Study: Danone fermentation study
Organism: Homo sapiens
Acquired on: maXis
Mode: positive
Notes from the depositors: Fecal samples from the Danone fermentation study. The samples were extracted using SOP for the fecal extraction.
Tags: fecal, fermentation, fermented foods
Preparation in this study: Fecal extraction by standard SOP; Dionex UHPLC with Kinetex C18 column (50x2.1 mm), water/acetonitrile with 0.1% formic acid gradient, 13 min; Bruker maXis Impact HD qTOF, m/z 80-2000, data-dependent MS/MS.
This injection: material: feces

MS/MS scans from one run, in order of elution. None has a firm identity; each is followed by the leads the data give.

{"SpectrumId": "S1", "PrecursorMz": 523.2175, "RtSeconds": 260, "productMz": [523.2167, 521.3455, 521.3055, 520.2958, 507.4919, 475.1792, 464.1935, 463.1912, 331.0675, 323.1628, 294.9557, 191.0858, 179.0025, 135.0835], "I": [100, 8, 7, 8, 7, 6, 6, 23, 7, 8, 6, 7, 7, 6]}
Ion formula probably C26H35O11+. This scan alone may not settle the call.

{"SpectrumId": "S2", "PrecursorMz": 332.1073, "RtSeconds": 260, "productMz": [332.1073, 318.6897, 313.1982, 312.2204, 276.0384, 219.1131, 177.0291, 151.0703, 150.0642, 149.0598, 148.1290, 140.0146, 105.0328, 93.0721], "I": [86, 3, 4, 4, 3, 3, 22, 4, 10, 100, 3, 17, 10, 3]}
Ion C16H18N3O3S+, likely [M+H]+ of C16H17N3O3S; structure open. This scan alone may not settle the call.
Annotated peaks: 105.0328 = C7H5O+; 149.0598 = C9H9O2+; 177.0291 = C8H5N2O3+; 332.1073 = precursor

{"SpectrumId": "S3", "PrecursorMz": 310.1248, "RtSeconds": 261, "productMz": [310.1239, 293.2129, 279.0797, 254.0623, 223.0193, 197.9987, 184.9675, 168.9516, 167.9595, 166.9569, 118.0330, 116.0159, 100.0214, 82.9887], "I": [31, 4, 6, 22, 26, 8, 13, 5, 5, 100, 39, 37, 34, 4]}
Ion C12H25NO4PS+, likely [M+H]+ of C12H24NO4PS; structure open.
Annotated peaks: 82.9887 = H4O3P+; 100.0214 = C4H6NS+; 116.0159 = C4H6NOS+; 166.9569 = C3H4O4PS+; 197.9987 = C4H9NO4PS+; 223.0193 = C7H12O4PS+ (loss of C5H13N); 279.0797 = C11H20O4PS+ (loss of CH5N); 310.1239 = precursor

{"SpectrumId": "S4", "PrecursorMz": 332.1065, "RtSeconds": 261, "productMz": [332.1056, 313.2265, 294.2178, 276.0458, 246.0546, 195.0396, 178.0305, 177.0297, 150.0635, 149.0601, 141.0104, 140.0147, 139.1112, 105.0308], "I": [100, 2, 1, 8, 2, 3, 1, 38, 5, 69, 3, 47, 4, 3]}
Ion formula probably C18H19ClNO3+. This scan alone may not settle the call.

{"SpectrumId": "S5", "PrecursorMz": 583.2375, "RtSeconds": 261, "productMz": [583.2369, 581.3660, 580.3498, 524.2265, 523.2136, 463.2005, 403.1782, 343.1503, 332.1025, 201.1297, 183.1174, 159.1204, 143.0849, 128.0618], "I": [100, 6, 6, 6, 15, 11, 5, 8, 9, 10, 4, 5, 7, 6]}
Ion formula probably C26H40NaO13+. This scan alone may not settle the call.
Annotated peaks: 128.0618 = C10H8+•; 143.0849 = C11H11+; 183.1174 = C14H15+; 343.1503 = C18H24NaO5+; 403.1782 = C15H31O12+; 523.2136 = C24H36NaO11+ (loss of C2H4O2); 524.2265 = C26H36O11+•; 583.2369 = precursor

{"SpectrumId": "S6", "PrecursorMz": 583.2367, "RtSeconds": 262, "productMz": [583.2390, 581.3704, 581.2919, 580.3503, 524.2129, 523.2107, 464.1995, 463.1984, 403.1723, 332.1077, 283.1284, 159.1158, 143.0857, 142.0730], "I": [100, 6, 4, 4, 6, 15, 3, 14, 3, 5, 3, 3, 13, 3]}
The ion is C26H40NaO13+. This scan alone may not settle the call.

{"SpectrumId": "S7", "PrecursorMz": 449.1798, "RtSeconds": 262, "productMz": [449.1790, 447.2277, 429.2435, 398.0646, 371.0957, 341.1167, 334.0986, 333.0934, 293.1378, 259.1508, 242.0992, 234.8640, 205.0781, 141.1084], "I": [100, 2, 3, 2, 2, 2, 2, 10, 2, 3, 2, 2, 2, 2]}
Ion formula probably C21H30NaO9+. This scan alone may not settle the call.

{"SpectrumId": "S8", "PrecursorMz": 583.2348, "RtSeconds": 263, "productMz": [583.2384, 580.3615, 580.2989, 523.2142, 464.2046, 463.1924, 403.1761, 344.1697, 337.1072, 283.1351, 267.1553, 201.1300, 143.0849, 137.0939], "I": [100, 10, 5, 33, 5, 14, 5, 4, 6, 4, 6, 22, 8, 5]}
The ion is C26H40NaO13+. This scan alone may not settle the call.
Annotated peaks: 137.0939 = C7H14NaO+; 143.0849 = C11H11+; 267.1553 = C13H24NaO4+; 463.1924 = C22H32NaO9+; 464.2046 = C24H32O9+•; 523.2142 = C24H36NaO11+ (loss of C2H4O2); 583.2384 = precursor

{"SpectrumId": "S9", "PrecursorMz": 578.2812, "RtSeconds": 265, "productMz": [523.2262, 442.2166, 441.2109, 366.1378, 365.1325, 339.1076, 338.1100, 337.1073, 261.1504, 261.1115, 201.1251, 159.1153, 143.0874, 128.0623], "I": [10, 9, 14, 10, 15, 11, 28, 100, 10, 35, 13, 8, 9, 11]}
Ion formula probably C26H44NO13+. Another ion of the same compound would help confirm this.

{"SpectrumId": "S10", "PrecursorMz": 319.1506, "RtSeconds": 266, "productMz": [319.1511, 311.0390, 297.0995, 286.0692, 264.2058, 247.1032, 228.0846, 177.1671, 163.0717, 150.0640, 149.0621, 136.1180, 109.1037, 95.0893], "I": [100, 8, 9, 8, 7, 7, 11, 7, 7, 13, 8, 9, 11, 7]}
Ion formula probably C16H24NaO5+. This scan alone may not settle the call.

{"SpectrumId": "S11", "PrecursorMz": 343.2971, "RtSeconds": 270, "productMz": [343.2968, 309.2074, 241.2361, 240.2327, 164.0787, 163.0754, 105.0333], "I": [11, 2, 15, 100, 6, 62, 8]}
Ion formula probably C19H39N2O3+. This scan alone may not settle the call.
Annotated peaks: 105.0333 = C7H5O+; 163.0754 = C10H11O2+; 240.2327 = C15H30NO+; 343.2968 = precursor

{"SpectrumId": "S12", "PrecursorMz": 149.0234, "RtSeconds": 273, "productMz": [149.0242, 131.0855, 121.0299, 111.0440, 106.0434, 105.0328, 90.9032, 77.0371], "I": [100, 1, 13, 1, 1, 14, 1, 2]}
The ion is C8H5O3+. This scan alone may not settle the call.

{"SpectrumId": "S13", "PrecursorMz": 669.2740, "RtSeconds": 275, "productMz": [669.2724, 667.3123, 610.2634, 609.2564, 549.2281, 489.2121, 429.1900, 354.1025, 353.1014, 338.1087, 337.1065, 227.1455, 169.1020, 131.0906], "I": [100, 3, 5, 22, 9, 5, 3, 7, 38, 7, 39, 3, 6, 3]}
Ion formula probably C30H46NaO15+. This scan alone may not settle the call.
Annotated peaks: 337.1065 = C20H17O5+; 353.1014 = C20H17O6+; 429.1900 = C22H30NaO7+; 549.2281 = C26H38NaO11+; 609.2564 = C30H41O13+ (loss of H5NaO2); 610.2634 = C30H42O13+•; 669.2724 = precursor

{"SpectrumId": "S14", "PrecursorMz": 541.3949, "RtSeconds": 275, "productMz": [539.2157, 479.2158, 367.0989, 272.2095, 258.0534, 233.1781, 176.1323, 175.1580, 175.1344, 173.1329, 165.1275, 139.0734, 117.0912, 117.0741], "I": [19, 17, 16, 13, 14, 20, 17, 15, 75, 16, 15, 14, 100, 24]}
Ion formula probably C27H57O10+. Much of the strong signal is not assigned to this ion.

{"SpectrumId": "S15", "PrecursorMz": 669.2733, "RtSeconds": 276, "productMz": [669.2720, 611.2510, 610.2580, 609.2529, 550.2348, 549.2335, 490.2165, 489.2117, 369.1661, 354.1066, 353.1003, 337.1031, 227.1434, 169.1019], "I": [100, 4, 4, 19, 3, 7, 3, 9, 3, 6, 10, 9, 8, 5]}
Ion formula probably C30H46NaO15+. This scan alone may not settle the call.
Annotated peaks: 169.1019 = C13H13+; 227.1434 = C16H19O+; 369.1661 = C20H26NaO5+; 489.2117 = C24H34NaO9+; 549.2335 = C28H37O11+; 669.2720 = precursor

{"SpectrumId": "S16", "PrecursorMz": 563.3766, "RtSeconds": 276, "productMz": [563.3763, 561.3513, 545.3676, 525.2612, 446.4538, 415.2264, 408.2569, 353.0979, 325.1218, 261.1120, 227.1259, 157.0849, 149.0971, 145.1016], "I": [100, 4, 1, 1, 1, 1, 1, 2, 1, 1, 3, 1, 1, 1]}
The ion is C27H56NaO10+. Another ion of the same compound would help confirm this.

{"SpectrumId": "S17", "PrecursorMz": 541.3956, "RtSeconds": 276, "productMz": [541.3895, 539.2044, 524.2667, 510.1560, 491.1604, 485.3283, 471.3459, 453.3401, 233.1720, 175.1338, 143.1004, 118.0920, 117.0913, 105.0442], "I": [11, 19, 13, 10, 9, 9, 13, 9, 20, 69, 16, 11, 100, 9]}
Likely PPG (9), CC(O)COC(C)COC(C)COC(C)COC(C)COC(C)COC(C)COC(C)COC(C)CO (C27H56O10, [M+H]+).

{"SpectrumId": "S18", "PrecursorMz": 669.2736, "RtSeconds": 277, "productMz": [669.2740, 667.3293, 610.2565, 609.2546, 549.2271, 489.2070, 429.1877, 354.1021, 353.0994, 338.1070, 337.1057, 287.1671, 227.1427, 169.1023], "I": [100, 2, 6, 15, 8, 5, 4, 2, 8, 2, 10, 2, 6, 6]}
Ion formula probably C30H46NaO15+.
Annotated peaks: 227.1427 = C16H19O+; 429.1877 = C22H30NaO7+; 489.2070 = C24H34NaO9+; 549.2271 = C26H38NaO11+; 609.2546 = C30H41O13+ (loss of H5NaO2); 669.2740 = precursor

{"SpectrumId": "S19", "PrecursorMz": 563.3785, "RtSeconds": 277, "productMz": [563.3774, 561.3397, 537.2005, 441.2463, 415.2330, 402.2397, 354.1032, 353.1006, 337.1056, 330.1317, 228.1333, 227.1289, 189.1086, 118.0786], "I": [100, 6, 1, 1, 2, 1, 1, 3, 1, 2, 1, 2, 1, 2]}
Ion formula probably C27H56NaO10+. Another ion of the same compound would help confirm this.

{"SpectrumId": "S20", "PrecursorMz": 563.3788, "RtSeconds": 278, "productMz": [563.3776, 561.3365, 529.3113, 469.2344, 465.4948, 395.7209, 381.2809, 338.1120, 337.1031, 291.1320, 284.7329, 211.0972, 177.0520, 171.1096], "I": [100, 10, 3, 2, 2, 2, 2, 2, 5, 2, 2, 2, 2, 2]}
Ion formula probably C27H56NaO10+. Another ion of the same compound would help confirm this.

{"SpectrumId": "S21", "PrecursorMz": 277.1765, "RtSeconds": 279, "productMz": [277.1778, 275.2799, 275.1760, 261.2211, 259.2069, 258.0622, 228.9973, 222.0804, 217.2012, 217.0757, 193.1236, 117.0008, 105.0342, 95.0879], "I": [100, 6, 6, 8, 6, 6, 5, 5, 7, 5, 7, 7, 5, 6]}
Ion formula probably C15H26NaO3+. This scan alone may not settle the call.

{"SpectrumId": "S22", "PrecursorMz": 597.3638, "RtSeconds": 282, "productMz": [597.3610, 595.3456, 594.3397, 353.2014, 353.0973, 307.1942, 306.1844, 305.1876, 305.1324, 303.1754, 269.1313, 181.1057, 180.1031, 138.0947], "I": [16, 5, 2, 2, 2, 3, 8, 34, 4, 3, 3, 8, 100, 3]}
The ion is C33H49N4O6+.

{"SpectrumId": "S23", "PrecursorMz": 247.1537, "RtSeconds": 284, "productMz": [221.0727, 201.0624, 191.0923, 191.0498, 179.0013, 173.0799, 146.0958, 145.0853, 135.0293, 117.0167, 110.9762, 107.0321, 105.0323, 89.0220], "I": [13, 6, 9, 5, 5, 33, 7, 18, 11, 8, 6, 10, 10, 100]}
Ion formula probably C12H23O5+. This scan alone may not settle the call.

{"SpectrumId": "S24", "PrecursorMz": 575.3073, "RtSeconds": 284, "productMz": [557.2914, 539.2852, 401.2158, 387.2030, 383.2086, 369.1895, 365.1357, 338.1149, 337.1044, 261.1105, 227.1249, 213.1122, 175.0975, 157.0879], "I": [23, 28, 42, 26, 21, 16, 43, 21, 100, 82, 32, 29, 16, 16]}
Ion formula probably C28H47O12+. This scan alone may not settle the call.

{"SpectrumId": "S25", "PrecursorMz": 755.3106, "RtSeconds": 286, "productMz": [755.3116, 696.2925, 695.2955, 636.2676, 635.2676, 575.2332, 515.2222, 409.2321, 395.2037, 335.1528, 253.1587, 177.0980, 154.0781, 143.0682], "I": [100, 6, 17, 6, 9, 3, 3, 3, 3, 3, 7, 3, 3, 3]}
Ion formula probably C34H52NaO17+. This scan alone may not settle the call.

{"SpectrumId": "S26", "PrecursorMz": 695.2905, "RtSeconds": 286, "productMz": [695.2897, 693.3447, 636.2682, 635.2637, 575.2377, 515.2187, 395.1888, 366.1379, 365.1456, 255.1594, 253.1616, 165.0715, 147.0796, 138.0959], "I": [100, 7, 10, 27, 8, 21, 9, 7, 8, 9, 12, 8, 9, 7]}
The ion is C32H48NaO15+. This scan alone may not settle the call.

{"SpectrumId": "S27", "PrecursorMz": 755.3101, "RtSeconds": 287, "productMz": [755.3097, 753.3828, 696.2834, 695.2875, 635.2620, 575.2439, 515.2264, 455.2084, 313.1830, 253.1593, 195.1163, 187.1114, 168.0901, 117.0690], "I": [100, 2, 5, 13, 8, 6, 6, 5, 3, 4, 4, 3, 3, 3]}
Ion formula probably C34H52NaO17+. This scan alone may not settle the call.
Annotated peaks: 117.0690 = C9H9+; 187.1114 = C13H15O+; 195.1163 = C15H15+; 253.1593 = C18H21O+; 455.2084 = C17H36NaO12+; 515.2264 = C26H36NaO9+; 575.2439 = C28H40NaO11+; 695.2875 = C32H48NaO15+ (loss of C2H4O2); 755.3097 = precursor

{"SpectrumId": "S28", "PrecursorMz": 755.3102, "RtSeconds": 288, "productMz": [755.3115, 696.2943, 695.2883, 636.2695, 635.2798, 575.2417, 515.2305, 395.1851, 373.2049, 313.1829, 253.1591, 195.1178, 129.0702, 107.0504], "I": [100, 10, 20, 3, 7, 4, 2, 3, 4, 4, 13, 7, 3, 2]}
The ion is C34H52NaO17+. This scan alone may not settle the call.
Annotated peaks: 129.0702 = C10H9+; 253.1591 = C18H21O+; 373.2049 = C15H33O10+; 395.1851 = C24H27O5+; 695.2883 = C32H48NaO15+ (loss of C2H4O2); 755.3115 = precursor

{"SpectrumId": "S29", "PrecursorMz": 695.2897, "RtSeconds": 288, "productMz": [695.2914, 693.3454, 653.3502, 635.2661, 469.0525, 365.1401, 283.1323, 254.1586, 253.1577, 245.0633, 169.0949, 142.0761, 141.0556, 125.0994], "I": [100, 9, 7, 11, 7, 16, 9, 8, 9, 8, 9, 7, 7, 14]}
The ion is C32H48NaO15+. This scan alone may not settle the call.
